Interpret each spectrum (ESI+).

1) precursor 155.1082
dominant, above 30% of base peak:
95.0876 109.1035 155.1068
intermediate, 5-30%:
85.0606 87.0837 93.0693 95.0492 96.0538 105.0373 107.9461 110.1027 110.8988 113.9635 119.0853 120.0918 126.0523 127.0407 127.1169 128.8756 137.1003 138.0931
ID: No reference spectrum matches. No confident formula. Precursor loses 2 H2O to 119.0853, C2H4O2 to 95.0876. Low-mass fragments fit 95.0492 C6H7O+. Eluted at 256 s.

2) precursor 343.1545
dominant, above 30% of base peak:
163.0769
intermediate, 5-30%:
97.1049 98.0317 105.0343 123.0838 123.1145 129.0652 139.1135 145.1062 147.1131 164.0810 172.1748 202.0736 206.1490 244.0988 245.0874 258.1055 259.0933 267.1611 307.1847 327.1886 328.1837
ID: Composition C20H23O5+; not identified further. Eluted at 256 s.

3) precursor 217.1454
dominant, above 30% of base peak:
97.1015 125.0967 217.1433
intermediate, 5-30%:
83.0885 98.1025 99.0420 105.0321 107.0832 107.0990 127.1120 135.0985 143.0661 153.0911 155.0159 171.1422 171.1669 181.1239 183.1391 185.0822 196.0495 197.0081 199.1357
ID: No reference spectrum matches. No confident formula. Precursor loses 2 H2O to 181.1239. Low-mass fragments fit 127.1120 C8H15O+, 97.1015 C7H13+. Eluted at 257 s.

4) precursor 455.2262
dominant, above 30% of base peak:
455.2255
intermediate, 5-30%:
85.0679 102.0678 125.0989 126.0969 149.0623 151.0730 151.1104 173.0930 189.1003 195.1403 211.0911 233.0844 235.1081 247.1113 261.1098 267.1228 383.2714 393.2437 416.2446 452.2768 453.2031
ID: Best ion formula, uncertain: C21H36NaO9+. This ion alone may not settle the call. Eluted at 260 s.

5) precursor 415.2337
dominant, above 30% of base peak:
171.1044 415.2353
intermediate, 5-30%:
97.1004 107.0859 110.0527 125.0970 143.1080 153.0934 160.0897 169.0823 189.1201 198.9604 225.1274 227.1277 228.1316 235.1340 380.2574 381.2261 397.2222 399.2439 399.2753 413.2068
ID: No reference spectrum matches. No confident formula. Precursor loses H2O to 397.2222. Low-mass fragments fit 107.0859 C8H11+, 97.1004 C7H13+. Eluted at 261 s.

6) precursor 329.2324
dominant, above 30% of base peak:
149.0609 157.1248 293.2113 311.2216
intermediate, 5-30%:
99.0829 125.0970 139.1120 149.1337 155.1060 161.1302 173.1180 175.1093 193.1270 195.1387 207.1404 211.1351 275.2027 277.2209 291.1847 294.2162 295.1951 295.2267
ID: Composition C18H33O5+; not identified further. This scan alone may not settle the call. Eluted at 266 s.

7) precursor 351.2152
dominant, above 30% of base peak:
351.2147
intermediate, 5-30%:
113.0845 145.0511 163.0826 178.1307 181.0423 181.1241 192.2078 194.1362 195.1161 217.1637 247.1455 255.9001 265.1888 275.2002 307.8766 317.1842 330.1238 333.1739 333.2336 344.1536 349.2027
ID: Best ion formula, uncertain: C20H31O5+. This scan alone may not settle the call. Some main peaks are unassigned, so the spectrum may be mixed. Eluted at 267 s.

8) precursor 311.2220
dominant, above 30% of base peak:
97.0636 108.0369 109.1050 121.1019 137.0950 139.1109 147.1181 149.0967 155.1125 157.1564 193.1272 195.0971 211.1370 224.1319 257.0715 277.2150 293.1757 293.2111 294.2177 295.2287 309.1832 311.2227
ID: Best ion formula, uncertain: C18H31O4+. Eluted at 267 s.

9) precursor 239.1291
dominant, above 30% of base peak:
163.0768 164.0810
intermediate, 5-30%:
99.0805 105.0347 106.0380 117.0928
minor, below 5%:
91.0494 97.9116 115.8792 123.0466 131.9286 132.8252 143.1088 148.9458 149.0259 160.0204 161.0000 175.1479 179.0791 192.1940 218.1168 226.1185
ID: Composition C13H19O4+; not identified further. This scan alone may not settle the call. Eluted at 276 s.

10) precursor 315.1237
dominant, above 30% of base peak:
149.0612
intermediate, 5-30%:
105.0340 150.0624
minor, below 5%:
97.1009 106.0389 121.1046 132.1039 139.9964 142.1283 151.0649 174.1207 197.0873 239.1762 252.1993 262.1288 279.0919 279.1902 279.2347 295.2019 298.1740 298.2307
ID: Best ion formula, uncertain: C18H19O5+. This scan alone may not settle the call. Some main peaks are unassigned, so the spectrum may be mixed. Eluted at 279 s.

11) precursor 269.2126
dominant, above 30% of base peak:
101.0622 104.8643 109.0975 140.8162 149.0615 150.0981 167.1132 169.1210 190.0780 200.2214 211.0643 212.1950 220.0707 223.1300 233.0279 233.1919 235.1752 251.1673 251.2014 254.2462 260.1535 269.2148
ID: Composition C16H29O3+; not identified further. This scan alone may not settle the call. Some main peaks are unassigned, so the spectrum may be mixed. Eluted at 284 s.

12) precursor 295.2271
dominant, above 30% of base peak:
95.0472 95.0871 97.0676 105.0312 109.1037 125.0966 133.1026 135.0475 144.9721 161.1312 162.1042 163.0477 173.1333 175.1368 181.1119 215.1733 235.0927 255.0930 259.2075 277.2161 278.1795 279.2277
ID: Composition C18H31O3+; not identified further. Some main peaks are unassigned, so the spectrum may be mixed. Eluted at 286 s.

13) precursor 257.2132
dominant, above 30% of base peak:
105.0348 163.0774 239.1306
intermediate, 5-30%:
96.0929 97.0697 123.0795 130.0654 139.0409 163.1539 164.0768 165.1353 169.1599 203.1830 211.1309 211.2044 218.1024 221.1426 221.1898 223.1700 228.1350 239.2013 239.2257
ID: Best ion formula, uncertain: C15H29O3+. This scan alone may not settle the call. Some main peaks are unassigned, so the spectrum may be mixed. Eluted at 295 s.

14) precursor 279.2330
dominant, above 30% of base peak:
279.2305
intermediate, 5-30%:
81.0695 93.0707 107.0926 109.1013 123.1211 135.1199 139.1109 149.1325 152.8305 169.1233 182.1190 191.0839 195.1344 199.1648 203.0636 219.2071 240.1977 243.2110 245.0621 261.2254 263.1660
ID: Best ion formula, uncertain: C18H31O2+. Some main peaks are unassigned, so the spectrum may be mixed. Eluted at 296 s.

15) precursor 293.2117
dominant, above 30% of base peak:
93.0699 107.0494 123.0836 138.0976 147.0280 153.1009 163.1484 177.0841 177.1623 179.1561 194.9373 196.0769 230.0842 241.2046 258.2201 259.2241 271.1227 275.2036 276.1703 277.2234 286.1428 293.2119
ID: Best ion formula, uncertain: C18H29O3+. Some main peaks are unassigned, so the spectrum may be mixed. Eluted at 296 s.

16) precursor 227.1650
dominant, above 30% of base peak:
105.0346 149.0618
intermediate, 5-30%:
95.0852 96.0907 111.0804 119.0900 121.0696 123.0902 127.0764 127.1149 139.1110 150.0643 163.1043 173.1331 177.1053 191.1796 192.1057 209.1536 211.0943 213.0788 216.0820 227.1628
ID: Best ion formula, uncertain: C13H23O3+. Some main peaks are unassigned, so the spectrum may be mixed. Eluted at 304 s.

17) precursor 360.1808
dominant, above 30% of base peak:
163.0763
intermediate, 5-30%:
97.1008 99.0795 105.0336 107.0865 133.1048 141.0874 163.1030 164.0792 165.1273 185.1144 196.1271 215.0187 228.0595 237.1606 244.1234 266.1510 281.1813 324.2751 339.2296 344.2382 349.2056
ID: Best ion formula, uncertain: C20H26NO5+. Eluted at 305 s.

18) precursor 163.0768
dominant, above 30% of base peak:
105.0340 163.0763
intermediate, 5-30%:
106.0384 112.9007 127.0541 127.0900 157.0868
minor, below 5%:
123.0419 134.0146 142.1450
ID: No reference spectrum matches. No confident formula. Precursor loses 2 H2O to 127.0541. Eluted at 307 s.

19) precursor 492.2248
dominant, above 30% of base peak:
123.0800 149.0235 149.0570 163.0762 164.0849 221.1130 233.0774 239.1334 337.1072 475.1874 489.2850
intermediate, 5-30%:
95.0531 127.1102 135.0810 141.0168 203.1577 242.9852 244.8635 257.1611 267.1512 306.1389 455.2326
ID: Best ion formula, uncertain: C25H34NO9+. This ion alone may not settle the call. Some main peaks are unassigned, so the spectrum may be mixed. Eluted at 311 s.

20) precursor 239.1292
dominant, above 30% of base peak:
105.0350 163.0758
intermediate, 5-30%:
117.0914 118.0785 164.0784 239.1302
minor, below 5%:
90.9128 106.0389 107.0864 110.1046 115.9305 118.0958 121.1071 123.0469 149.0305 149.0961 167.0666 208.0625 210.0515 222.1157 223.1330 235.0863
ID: Composition C13H19O4+; not identified further. This scan alone may not settle the call. Eluted at 312 s.

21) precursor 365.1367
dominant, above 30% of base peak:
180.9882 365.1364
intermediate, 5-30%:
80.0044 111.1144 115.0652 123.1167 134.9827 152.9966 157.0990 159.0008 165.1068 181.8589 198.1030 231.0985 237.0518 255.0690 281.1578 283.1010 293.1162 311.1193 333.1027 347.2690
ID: Best ion formula, uncertain: C20H22NaO5+. Eluted at 312 s.

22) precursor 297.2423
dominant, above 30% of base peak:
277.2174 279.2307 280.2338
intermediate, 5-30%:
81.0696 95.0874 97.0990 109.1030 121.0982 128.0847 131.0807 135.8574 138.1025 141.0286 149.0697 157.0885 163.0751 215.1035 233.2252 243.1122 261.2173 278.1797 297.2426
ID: Composition C18H33O3+; not identified further. Some main peaks are unassigned, so the spectrum may be mixed. Eluted at 316 s.

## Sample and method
Organism or sample type: Homo sapiens
Instrument: maXis
Preparation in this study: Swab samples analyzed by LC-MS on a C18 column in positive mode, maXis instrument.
Method: C18 column, positive mode, maXis
Material: skin swab, hand
Data set: Surferbiome London
